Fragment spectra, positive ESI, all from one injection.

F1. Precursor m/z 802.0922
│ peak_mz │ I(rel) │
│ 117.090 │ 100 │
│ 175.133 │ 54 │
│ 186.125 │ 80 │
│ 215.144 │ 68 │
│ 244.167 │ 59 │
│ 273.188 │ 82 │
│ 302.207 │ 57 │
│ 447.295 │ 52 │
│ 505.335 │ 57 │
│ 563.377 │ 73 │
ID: No formula scored well. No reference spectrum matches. Retention 526 s.

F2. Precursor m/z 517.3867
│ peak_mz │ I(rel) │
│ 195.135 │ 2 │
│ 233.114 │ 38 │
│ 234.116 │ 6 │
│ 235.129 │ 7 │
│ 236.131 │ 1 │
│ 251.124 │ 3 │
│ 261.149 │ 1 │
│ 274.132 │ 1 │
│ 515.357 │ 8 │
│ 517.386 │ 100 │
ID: Best ion formula, uncertain: C30H54NaO5+. Another ion of the same compound would help confirm this. Retention 525 s.
Peak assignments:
- m/z 195.135 C10H20NaO2+
- m/z 233.114 C12H18NaO3+
- m/z 251.124 C12H20NaO4+
- m/z 517.386 precursor

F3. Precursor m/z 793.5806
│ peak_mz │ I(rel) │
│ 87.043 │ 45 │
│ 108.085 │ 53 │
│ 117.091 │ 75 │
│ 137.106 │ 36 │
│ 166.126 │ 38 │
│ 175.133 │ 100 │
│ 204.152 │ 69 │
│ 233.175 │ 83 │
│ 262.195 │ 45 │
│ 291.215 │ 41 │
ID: Fragments with one fitting formula: 117.091 C6H13O2+, 87.043 C4H7O2+. No formula scored well. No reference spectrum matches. Retention 525 s.

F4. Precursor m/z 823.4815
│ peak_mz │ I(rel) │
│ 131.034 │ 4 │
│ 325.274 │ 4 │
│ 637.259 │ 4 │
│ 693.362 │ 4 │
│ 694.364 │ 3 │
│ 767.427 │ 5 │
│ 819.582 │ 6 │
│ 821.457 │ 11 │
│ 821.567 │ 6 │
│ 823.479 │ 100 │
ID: Best ion formula, uncertain: C42H72NaO14+. A better scan would help confirm this. Retention 524 s.

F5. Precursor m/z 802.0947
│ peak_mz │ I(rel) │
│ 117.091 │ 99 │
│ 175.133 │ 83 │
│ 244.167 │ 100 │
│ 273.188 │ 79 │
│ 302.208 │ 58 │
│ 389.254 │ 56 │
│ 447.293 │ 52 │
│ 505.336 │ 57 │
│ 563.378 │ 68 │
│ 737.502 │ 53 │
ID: Fragments with one fitting formula: 117.091 C6H13O2+. No formula scored well. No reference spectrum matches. Retention 526 s.

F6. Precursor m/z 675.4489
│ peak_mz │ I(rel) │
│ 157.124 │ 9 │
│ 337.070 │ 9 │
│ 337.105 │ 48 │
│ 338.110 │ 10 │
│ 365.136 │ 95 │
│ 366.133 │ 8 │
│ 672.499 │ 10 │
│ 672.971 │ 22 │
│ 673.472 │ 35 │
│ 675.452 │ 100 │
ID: No formula scored well. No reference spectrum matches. Retention 527 s.

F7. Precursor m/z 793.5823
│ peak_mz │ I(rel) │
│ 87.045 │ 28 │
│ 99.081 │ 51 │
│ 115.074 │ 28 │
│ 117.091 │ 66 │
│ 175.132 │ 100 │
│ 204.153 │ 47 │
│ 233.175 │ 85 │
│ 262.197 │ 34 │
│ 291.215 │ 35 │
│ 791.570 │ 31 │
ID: Fragments with one fitting formula: 117.091 C6H13O2+, 99.081 C6H11O+, 87.045 C4H7O2+. No formula scored well. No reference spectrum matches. Retention 526 s.

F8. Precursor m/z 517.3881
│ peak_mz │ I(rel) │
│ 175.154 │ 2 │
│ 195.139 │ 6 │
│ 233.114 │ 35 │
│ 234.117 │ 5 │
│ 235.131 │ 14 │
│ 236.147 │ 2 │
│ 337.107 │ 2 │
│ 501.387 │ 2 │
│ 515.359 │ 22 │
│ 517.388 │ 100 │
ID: Ion C30H54NaO5+, likely [M+Na]+ of C30H54O5; structure open. A better scan would help confirm this. Retention 526 s.
Peak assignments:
- m/z 195.139 C12H19O2+
- m/z 233.114 C12H18NaO3+
- m/z 235.131 C12H20NaO3+
- m/z 517.388 precursor

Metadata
Organism: Homo sapiens
Acquired on: maXis
Preparation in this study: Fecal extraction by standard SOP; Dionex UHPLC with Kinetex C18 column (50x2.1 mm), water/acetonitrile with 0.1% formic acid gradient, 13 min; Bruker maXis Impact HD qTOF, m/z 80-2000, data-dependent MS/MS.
Run details: material: feces
Data set: Danone fermentation study
Tags: fecal, fermentation, fermented foods
